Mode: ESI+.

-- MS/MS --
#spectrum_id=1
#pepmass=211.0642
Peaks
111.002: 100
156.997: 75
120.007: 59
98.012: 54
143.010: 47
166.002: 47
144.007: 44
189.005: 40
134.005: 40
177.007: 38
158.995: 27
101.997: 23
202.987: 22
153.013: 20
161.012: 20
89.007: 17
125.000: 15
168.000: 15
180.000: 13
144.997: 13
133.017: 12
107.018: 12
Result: Mass differences fit C6H6 to 133.017. Retention 312 s.

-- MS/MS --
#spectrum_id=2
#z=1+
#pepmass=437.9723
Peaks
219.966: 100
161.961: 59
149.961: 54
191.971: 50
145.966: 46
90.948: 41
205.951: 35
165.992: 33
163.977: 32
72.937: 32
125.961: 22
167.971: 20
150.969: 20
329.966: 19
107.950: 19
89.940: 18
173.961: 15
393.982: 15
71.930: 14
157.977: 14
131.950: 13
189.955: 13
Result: Likely inorganic or metal-containing ion. Retention 296 s.

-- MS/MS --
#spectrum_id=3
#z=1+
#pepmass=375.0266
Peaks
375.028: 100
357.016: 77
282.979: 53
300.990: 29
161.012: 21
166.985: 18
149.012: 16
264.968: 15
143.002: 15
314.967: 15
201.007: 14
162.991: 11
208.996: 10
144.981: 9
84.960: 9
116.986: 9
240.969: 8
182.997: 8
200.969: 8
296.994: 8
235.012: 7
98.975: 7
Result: Likely metal adduct ion. Retention 292 s.

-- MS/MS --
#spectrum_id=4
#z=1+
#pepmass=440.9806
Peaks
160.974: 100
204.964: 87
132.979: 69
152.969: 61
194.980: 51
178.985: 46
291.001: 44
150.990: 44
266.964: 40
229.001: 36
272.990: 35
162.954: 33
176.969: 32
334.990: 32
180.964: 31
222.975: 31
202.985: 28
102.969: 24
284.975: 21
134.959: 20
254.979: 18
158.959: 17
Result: Likely inorganic or metal-containing ion. Retention 307 s.

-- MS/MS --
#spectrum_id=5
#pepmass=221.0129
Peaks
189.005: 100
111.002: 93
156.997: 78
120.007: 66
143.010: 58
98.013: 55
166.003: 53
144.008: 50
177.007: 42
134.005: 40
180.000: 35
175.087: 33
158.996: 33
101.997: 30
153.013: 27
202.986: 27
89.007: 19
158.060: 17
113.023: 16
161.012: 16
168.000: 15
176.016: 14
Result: Probably not a sample metabolite as such: calcium adduct ion, CaC6H12NO3Cl+. Retention 308 s.

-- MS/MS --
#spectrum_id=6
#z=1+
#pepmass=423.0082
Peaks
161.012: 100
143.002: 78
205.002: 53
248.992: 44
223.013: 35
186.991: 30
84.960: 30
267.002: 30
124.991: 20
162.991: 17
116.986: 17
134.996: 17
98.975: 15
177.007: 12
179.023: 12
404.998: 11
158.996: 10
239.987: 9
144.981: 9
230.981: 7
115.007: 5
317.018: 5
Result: Likely metal adduct ion. Retention 314 s.

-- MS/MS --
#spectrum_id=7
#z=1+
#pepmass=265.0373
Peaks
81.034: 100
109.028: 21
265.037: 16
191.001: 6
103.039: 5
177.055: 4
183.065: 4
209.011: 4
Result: Tentative composition C9H13O7S+. Retention 294 s.

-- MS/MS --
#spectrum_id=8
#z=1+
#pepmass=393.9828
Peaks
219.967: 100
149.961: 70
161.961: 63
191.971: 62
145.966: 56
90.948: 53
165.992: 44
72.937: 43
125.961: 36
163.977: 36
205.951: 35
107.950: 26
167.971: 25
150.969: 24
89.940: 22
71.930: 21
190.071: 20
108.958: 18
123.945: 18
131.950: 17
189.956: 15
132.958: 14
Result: Likely inorganic or metal-containing ion. Retention 297 s.

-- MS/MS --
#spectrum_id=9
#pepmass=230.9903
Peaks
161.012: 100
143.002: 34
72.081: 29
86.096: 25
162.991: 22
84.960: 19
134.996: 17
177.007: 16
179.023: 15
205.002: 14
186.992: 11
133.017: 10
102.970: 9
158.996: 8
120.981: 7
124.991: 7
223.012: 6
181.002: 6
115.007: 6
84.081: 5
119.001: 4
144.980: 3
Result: Unknown. Retention 319 s.

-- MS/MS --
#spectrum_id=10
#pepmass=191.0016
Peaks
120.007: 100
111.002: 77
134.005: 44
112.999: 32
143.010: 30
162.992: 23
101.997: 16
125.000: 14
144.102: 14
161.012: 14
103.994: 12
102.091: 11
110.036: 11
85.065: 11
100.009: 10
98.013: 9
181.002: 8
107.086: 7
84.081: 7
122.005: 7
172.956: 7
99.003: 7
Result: Tentative composition C6H7O5S+. A better scan would help confirm this. Much of the strong signal is not assigned to this ion. Retention 302 s.

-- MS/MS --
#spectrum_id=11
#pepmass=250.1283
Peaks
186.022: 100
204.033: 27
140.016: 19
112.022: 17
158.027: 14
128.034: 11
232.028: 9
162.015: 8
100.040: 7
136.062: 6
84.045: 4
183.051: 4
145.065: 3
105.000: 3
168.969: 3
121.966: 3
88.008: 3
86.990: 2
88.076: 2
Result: Tentative composition C11H16N5O2+. A better scan would help confirm this. Much of the strong signal is not assigned to this ion. Retention 325 s.

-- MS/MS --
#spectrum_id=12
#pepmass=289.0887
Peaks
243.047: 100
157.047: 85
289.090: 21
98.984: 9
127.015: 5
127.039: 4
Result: Mass differences fit C2H6O to 243.047, C5H8O4 to 157.047. Ion C10H18NaO8+, likely [M+Na]+ of C10H18O8; structure open. Class: Organooxygen compounds. Retention 302 s.

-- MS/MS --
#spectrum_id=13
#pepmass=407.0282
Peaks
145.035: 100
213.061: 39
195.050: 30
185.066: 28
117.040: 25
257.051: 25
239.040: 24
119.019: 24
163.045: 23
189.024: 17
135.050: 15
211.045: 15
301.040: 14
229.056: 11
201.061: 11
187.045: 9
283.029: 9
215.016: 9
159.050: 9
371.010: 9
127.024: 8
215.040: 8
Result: Unassigned. Retention 307 s.

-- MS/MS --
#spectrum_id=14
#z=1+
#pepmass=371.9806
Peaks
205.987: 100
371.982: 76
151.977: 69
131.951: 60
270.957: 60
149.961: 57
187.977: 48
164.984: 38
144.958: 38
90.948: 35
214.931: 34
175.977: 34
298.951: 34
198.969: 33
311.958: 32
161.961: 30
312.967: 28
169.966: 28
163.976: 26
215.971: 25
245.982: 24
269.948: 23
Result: Likely inorganic or metal-containing ion. Retention 293 s.

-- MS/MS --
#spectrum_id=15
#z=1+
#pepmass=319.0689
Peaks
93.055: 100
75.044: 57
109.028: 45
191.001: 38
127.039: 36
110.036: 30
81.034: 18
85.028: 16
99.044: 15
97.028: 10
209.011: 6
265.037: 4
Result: Tentatively O=S(=O)(O)CC1OC(OCC(O)CO)C(O)C(O)C1O or a related isomer (C9H18O10S, [M+H]+). Class: Glycerolipids. Retention 293 s.
Structure candidates for C9H18O10S [M+H]+, most likely first: 0.53 O=S(=O)(O)CC1OC(OCC(O)CO)C(O)C(O)C1O; 0.14 O=S(=O)(O)CC1OC(OC(CO)CO)C(O)C(O)C1O; 0.33 other

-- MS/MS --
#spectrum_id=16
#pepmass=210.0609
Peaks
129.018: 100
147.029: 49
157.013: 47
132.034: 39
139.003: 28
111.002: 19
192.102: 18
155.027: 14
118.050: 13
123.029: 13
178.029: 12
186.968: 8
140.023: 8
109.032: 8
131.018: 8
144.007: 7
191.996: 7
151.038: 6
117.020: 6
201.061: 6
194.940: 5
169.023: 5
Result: Tentatively Citric acid, O=C(O)CC(O)(CC(=O)O)C(=O)O (C6H8O7, [M+NH4]+). Retention 324 s.
Structure candidates for C6H8O7 [M+NH4]+, most likely first: 0.56 Citric acid, O=C(O)CC(O)(CC(=O)O)C(=O)O; 0.44 other

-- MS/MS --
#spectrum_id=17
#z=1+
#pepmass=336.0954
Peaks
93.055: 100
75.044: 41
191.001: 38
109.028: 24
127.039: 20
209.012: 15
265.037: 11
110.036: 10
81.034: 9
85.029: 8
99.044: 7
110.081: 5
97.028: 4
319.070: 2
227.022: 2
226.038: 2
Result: Fragments: 191.001 C6H7O5S+, 109.028 C6H5O2+, 93.055 C3H9O3+, 75.044 C3H7O2+. Tentatively O=S(=O)(O)CC1OC(OCC(O)CO)C(O)C(O)C1O or a related isomer (C9H18O10S, [M+NH4]+). Retention 292 s.
Structure candidates for C9H18O10S [M+NH4]+, most likely first: 0.68 O=S(=O)(O)CC1OC(OCC(O)CO)C(O)C(O)C1O; 0.09 O=S(=O)(O)CC1OC(OC(CO)CO)C(O)C(O)C1O; 0.23 other

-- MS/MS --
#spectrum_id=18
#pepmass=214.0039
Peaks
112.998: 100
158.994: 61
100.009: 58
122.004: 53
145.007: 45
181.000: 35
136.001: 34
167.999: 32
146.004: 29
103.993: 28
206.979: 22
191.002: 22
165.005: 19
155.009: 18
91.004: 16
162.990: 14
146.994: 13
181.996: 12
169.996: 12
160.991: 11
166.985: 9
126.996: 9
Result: Mass differences fit CH2O2 to 167.999. Retention 304 s.

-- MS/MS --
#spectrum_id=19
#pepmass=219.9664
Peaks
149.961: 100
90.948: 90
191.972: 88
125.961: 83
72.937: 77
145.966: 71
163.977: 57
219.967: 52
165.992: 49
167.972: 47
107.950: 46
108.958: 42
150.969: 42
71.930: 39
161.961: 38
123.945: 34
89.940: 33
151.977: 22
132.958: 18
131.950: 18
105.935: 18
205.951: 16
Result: Likely inorganic or metal-containing ion. Retention 319 s.

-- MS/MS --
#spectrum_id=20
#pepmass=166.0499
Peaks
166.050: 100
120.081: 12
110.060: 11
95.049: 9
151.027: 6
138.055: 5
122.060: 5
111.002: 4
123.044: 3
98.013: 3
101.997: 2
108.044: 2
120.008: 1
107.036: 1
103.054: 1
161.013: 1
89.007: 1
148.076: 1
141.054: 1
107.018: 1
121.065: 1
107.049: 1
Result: Mass differences fit CO to 138.055, HNCO to 123.044, CO2 to 122.060, C2H6O to 120.008. Fragment formulas: 110.060 C6H8NO+, 95.049 C6H7O+. Ion C8H8NO3+, likely [M+H]+ of C8H7NO3; structure open. Retention 304 s.
Structure candidates for C8H7NO3 [M+H]+, most likely first: 0.44 Coixol, COc1ccc2nc(O)oc2c1; 0.11 5-methoxy-3H-1,3-benzoxazol-2-one, COc1ccc2oc(=O)[nH]c2c1; 0.45 other

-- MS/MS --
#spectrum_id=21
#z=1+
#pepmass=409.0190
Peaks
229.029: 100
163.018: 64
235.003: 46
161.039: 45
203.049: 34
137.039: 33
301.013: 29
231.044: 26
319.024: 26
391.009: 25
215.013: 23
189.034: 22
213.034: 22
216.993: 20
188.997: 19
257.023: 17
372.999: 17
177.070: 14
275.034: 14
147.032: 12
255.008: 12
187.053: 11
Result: Likely metal adduct ion. Retention 298 s.

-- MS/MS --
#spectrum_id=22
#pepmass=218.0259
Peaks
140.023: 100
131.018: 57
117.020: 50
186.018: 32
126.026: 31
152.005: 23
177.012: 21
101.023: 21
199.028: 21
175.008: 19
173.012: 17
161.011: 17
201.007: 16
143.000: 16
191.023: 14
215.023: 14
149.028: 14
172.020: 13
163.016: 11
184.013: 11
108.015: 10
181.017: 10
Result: Probably not a sample metabolite as such: calcium adduct ion, CaC7H13NO2Cl+. Retention 322 s.

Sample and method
Source: Solanum lycopersicum
Instrument: Q Exactive
Preparation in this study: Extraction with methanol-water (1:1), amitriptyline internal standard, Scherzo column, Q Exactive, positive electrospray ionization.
Time: 3 days post planting
Material: Seedling
Extract: methanol-water (1:1)
Method: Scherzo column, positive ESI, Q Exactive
Data set: Tomato Endophyte Positive Mode
